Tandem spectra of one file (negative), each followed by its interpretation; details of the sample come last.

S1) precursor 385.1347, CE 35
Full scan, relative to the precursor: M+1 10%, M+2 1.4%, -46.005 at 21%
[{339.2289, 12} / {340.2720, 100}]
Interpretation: The ion is C14H25O12-. This ion alone may not settle the call. Much of the strong signal is not assigned to this ion. tR 25.4 min.

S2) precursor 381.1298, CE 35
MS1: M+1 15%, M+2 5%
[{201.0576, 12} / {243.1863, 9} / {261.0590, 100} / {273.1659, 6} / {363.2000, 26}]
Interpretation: The ion is C17H21N2O8-. This scan alone may not settle the call. Much of the strong signal is not assigned to this ion. tR 25.4 min.

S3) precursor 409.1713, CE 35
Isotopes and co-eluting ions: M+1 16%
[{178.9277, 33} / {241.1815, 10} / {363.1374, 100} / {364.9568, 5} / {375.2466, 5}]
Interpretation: Ion formula probably C17H29O11-. This scan alone may not settle the call. Much of the strong signal is not assigned to this ion. tR 25.4 min.

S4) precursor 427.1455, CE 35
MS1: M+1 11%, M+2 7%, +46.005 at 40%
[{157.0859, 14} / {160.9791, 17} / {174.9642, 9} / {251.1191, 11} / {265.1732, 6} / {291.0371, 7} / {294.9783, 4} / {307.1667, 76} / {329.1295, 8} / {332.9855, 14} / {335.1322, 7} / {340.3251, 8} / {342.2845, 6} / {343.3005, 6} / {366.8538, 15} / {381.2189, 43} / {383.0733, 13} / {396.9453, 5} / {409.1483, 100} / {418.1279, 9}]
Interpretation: Ion formula probably C16H27O13-. This scan alone may not settle the call. Much of the strong signal is not assigned to this ion. tR 25.5 min.

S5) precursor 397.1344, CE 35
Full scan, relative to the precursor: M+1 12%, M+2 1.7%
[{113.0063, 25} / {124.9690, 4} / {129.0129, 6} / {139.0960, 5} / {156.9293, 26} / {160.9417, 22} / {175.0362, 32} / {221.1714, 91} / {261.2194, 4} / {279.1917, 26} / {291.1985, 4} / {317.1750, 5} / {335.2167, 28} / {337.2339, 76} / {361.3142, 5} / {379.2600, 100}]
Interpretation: The ion is C15H25O12-. This scan alone may not settle the call. Much of the strong signal is not assigned to this ion. tR 25.6 min.

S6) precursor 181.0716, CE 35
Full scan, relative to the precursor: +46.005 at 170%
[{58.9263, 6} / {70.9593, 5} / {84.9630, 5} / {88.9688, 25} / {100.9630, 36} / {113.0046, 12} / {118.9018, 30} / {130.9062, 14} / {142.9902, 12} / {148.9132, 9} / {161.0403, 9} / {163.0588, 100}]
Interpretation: Ion formula probably C6H13O6-. Much of the strong signal is not assigned to this ion. tR 25.6 min.

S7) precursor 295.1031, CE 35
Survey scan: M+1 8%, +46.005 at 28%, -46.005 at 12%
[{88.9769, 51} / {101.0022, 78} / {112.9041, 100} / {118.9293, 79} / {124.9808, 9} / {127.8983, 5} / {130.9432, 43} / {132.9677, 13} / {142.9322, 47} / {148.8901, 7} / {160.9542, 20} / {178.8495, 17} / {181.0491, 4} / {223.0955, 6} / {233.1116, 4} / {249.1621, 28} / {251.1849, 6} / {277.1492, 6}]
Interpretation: The ion is C11H19O9-. This scan alone may not settle the call. Much of the strong signal is not assigned to this ion. tR 25.7 min.

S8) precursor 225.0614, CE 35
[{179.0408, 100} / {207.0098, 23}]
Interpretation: Ion formula probably C7H13O8-. This scan alone may not settle the call. Much of the strong signal is not assigned to this ion. The spectrum may be mixed. tR 25.8 min.

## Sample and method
Listed for the study as a whole: Petroselinum crispum, blank sample
Instrument: LTQ-FT (Thermo Fisher Scientific)
Run details: cultivar: Paramount; organism: Petroselinum crispum; treatment: cultivation shelf grown; tissue: root
Dataset: LC-MS analysis of parsley
